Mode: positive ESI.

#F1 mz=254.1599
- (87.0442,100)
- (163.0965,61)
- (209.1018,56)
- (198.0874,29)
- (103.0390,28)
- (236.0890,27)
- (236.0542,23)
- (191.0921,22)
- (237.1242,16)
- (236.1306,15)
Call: Neutral losses: C2H7N to 209.1018, C3H9NO2 to 163.0965. By mass alone: 163.0965 C7H15O4+. Candidate ion formulas, none certain: C10H24NO6+ (45% of fragment height). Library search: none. Elutes at 103 s.

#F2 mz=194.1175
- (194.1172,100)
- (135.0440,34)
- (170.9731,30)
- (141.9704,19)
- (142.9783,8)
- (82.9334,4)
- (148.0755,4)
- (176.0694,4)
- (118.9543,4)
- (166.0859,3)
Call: The ion is C11H16NO2+. A better scan would help confirm this. Elutes at 90 s.

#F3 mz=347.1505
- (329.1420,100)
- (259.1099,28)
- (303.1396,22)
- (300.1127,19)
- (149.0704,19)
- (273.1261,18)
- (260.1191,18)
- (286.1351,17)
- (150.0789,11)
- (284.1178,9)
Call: No confident formula. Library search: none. Elutes at 101 s.

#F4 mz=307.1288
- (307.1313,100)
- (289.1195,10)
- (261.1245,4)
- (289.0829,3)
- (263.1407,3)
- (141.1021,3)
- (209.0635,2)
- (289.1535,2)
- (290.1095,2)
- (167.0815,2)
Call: By mass alone: 167.0815 C8H11N2O2+, 141.1021 C7H13N2O+. No confident formula. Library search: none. Elutes at 93 s.

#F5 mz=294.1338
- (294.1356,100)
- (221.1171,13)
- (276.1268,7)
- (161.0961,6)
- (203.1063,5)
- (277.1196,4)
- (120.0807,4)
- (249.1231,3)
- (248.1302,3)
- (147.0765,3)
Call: By mass alone: 147.0765 C5H11N2O3+, 120.0807 C8H10N+. Commonly read as 120.0807 (phenylalanine immonium), though other structures fit. No confident formula. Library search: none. Elutes at 98 s.

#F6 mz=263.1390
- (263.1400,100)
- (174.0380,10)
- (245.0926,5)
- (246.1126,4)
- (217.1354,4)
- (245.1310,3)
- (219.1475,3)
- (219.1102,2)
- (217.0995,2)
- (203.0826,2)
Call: Ion formula probably C14H19N2O3+. Elutes at 91 s.

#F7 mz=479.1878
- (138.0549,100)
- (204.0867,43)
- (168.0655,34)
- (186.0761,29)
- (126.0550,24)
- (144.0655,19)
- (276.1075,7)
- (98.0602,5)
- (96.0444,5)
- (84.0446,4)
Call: Likely (NAG)(NAM)-None, CC(=O)NC1C(OC2C(CO)OC(O)C(NC(C)=O)C2OC(C)C(=O)O)OC(CO)C(O)C1O or a close isomer (C19H32N2O13, [M+H-H2O]+). Estimated probability 0.82. Elutes at 94 s.
Annotated peaks: m/z 84.0446 C4H6NO+ | m/z 96.0444 C5H6NO+ | m/z 98.0602 C5H8NO+ | m/z 126.0550 C6H8NO2+ | m/z 138.0549 C7H8NO2+ | m/z 144.0655 C6H10NO3+ | m/z 168.0655 C8H10NO3+ | m/z 186.0761 C8H12NO4+ | m/z 204.0867 C8H14NO5+ | m/z 276.1075 C11H18NO7+
Chance of each structure: (NAG)(NAM)-None, CC(=O)NC1C(OC2C(CO)OC(O)C(NC(C)=O)C2OC(C)C(=O)O)OC(CO)C(O)C1O as [M+H-H2O]+ (0.48) | (NAG)(anNAM)-None, CC(=O)NC1C(OC2C3COC(O3)C(NC(C)=O)C2OC(C)C(=O)O)OC(CO)C(O)C1O as [M+H]+ (0.07) | beta-MurNAc-(1->4)-GlcpNAc, CC(=O)NC1C(O)OC(CO)C(OC2OC(CO)C(O)C(OC(C)C(=O)O)C2NC(C)=O)C1O as [M+H-H2O]+ (0.07) | CC(=O)NC1C(OC(=O)C(C)OC2C(O)C(CO)OC(O)C2NC(C)=O)OC(CO)C(O)C1O as [M+H-H2O]+ (0.03) | not listed (0.35)

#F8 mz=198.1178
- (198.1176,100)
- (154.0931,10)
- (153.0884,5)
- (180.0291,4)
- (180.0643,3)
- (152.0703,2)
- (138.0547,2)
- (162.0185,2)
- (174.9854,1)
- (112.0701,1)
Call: No confident formula. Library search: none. Elutes at 103 s.

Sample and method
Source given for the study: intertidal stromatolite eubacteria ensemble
Instrument: Q Exactive
Extract: methanol (100%)
Setting: stromatolite barrage pool
Site: S3
Material: pool water (dissolved organic matter)
Method: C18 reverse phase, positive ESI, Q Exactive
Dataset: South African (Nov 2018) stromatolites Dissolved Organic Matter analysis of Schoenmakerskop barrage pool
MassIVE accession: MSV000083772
